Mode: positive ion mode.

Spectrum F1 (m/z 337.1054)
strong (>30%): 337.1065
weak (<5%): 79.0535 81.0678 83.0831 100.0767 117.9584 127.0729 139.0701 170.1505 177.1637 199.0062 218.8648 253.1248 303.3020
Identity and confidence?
Ion formula probably C18H18NaO5+. This scan alone may not settle the call. Observed at 8.5 min.

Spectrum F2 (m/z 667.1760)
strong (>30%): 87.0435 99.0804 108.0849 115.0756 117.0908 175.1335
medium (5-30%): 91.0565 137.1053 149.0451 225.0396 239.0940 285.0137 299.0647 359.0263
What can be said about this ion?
Likely siloxane background ion. This scan alone may not settle the call. Observed at 8.5 min.

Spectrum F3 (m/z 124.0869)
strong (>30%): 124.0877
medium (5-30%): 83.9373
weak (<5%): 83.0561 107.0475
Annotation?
Composition C6H10N3+; not identified further. This scan alone may not settle the call. Observed at 8.5 min.

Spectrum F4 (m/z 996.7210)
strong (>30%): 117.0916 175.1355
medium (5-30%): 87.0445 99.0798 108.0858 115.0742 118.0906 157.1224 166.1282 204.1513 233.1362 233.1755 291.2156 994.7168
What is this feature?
Fragments with one fitting formula: 157.1224 C9H17O2+, 117.0916 C6H13O2+, 87.0445 C4H7O2+. Observed at 8.5 min.

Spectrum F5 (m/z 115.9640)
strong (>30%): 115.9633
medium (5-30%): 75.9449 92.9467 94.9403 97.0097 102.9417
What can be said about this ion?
Likely inorganic or metal-containing ion. Observed at 8.6 min.

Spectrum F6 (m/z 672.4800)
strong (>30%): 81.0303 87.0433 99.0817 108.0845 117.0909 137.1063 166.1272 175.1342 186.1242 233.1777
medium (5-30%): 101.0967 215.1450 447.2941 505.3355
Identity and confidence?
Fragments with one fitting formula: 117.0909 C6H13O2+, 101.0967 C6H13O+. Observed at 8.6 min.

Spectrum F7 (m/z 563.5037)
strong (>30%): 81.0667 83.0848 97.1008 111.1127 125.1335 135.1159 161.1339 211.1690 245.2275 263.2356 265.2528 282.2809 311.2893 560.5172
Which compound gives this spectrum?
Ion formula probably C36H67O4+. Observed at 8.6 min.

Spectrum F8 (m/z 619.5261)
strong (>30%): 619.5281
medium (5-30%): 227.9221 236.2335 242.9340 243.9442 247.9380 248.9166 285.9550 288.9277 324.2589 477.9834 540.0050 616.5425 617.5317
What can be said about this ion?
Ion formula probably C37H72NaO5+. Another ion of the same compound would help confirm this. Observed at 8.7 min.

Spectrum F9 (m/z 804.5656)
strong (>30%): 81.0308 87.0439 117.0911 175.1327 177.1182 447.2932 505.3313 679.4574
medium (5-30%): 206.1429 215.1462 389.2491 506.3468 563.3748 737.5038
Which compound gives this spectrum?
Fragments with one fitting formula: 117.0911 C6H13O2+, 87.0439 C4H7O2+. Observed at 8.7 min.

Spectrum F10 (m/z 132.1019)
strong (>30%): 86.0958 [C5H12N+]
medium (5-30%): 87.0985 89.0001 97.0118 98.0065 100.0097 106.0108 115.9627 116.9704 121.9626 132.1022 [C6H14NO2+ (precursor)]
weak (<5%): 86.0002 88.0772
Best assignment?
Tentatively Leucine, CC(C)CC(N)C(=O)O or a related isomer (C6H13NO2, [M+H]+). Likely class: Carboxylic acids and derivatives. Observed at 8.7 min.
Chance of each structure for C6H13NO2 [M+H]+: 52% Leucine, CC(C)CC(N)C(=O)O; 7% Isoleucine, CCC(C)C(N)C(=O)O; 41% not listed

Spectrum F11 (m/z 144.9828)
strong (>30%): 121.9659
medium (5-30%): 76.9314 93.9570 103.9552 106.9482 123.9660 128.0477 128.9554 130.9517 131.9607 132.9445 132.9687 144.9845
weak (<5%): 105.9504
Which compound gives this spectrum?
Likely inorganic or metal-containing ion. Observed at 8.7 min.

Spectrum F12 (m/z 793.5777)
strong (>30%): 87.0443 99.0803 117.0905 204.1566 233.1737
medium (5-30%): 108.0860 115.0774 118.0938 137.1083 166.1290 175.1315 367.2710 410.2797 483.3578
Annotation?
Fragments with one fitting formula: 99.0803 C6H11O+, 87.0443 C4H7O2+. Observed at 8.7 min.

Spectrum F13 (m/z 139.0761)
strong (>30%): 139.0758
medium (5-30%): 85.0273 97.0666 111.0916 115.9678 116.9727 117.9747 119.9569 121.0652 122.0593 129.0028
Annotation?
Ion formula probably C8H11O2+. Observed at 8.8 min.

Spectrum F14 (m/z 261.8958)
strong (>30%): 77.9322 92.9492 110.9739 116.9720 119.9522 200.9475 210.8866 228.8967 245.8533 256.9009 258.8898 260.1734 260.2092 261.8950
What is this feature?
Likely inorganic or metal-containing ion. Observed at 8.8 min.

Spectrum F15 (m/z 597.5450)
strong (>30%): 247.2431 [C18H31+] 265.2534 [C18H33O+] 283.2642 [C18H35O2+] 297.2802
medium (5-30%): 83.0850 [C6H11+] 95.0848 [C7H11+] 97.1016 [C7H13+] 135.1170 [C10H15+] 163.1488 [C12H19+] 199.1698 [C12H23O2+] 248.2457 266.2572 284.2703 298.2830
What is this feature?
Ion C37H73O5+, likely [M+H]+ of C37H72O5; structure open. Likely class: Fatty Acyls. Observed at 8.8 min.
Chance of each structure for C37H72O5 [M+H]+: 10% (18-methoxy-18-oxooctadecan-7-yl) 12-hydroxyoctadecanoate, CCCCCCC(O)CCCCCCCCCCC(=O)OC(CCCCCC)CCCCCCCCCCC(=O)OC; 3% CCCCCCCCC(CCCCCCCCC(=O)OC)OC(=O)CCCCCCCCCCC(O)CCCCCC (in silico); 87% not listed

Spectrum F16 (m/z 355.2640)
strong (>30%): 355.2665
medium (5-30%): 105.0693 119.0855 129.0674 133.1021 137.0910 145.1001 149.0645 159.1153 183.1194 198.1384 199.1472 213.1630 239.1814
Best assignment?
Fragments with one fitting formula: 119.0855 C9H11+, 105.0693 C8H9+. Observed at 8.8 min.

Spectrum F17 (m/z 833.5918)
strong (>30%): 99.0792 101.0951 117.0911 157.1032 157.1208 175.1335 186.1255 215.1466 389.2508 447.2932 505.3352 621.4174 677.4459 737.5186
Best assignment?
Fragments with one fitting formula: 117.0911 C6H13O2+. Observed at 8.9 min.

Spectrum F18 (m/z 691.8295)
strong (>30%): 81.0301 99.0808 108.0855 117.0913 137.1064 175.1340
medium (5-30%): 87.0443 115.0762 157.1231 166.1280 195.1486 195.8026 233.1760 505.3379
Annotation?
Fragments with one fitting formula: 117.0913 C6H13O2+, 99.0808 C6H11O+, 87.0443 C4H7O2+. Observed at 8.9 min.

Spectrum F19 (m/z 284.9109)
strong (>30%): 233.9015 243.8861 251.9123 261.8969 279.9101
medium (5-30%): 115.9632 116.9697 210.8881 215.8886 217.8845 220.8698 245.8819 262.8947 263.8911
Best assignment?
Likely inorganic or metal-containing ion. Observed at 8.9 min.

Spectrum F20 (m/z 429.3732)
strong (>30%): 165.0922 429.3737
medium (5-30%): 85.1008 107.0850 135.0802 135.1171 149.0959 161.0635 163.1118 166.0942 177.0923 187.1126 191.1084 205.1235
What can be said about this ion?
Composition C29H49O2+; not identified further. This scan alone may not settle the call. Observed at 9.0 min.

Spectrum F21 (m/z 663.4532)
strong (>30%): 327.0778 [C18H16O4P+] 383.1383 439.2033 [C26H32O4P+] 495.2665 [C30H40O4P+] 551.3287 [C34H48O4P+] 552.3348 607.3887 608.3951 663.4564 [C42H64O4P+ (precursor)]
medium (5-30%): 147.1174 [C11H15+] 251.0448 384.1473 [C22H25O4P+•] 440.2021 496.2753 [C30H41O4P+•]
What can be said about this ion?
Likely Tris(2,4-di-tert-butylphenyl)phosphate, CC(C)(C)c1ccc(OP(=O)(Oc2ccc(C(C)(C)C)cc2C(C)(C)C)Oc2ccc(C(C)(C)C)cc2C(C)(C)C)c(C(C)(C)C)c1 (C42H63O4P, [M+H]+). Observed at 9.0 min.
Chance of each structure for C42H63O4P [M+H]+: 80% Tris(2,4-di-tert-butylphenyl)phosphate, CC(C)(C)c1ccc(OP(=O)(Oc2ccc(C(C)(C)C)cc2C(C)(C)C)Oc2ccc(C(C)(C)C)cc2C(C)(C)C)c(C(C)(C)C)c1; 20% not listed

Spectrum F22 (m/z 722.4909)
strong (>30%): 327.0780 [C18H16O4P+] 439.2045 [C26H32O4P+] 495.2655 [C30H40O4P+] 607.3862 663.4547 [C42H64O4P+] 664.4568
medium (5-30%): 251.0468 [C12H12O4P+] 383.1393 [C22H24O4P+] 440.2090 496.2721 [C30H41O4P+•] 551.3281 [C34H48O4P+] 608.3903 685.4410 686.4400
Annotation?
Ion formula probably C44H69NO5P+. Observed at 9.0 min.

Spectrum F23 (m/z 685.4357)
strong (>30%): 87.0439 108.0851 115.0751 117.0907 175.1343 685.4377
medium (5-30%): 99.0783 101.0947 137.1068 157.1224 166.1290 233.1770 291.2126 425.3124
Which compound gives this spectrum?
Composition C42H63NaO4P+; not identified further. Another ion of the same compound would help confirm this. Observed at 9.0 min.

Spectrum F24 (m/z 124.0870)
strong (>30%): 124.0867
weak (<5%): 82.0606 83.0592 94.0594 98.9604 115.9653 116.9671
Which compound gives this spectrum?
Composition C6H10N3+; not identified further. This scan alone may not settle the call. Observed at 9.1 min.

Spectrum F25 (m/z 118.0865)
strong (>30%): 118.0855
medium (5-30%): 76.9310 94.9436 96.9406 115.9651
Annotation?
Composition C5H12NO2+; not identified further. Observed at 9.2 min.

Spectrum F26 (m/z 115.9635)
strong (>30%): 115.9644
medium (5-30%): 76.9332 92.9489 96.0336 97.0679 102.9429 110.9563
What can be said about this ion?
Likely inorganic or metal-containing ion. Observed at 9.2 min.

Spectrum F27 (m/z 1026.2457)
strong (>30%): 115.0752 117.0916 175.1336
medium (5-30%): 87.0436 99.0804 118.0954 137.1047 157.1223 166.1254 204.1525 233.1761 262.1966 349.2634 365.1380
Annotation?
Fragments with one fitting formula: 157.1223 C9H17O2+, 117.0916 C6H13O2+, 115.0752 C6H11O2+, 99.0804 C6H11O+, 87.0436 C4H7O2+. Observed at 9.2 min.

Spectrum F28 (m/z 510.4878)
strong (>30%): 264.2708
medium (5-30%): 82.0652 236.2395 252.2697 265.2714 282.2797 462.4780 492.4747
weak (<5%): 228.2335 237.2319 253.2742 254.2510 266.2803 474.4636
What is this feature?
Composition C32H64NO3+; not identified further. This scan alone may not settle the call. Observed at 9.2 min.

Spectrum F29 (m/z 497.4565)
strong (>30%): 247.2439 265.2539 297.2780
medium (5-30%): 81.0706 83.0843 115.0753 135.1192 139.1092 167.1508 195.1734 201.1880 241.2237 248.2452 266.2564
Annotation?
Ion formula probably C31H61O4+. This scan alone may not settle the call. Observed at 9.2 min.

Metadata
Organism: Homo sapiens
Mass spectrometer: maXis
Study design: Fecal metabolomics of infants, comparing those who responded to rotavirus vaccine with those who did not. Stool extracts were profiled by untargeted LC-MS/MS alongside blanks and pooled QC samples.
Material: stool
Clinical group: rotavirus vaccine non-responder
Treatment: antibiotic use: <1 month
Extract: 90% ethanol
Cesarean delivery: No
Data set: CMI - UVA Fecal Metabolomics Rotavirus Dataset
Keywords: CMI, GNPS, Fecal, Metabolomics
Repository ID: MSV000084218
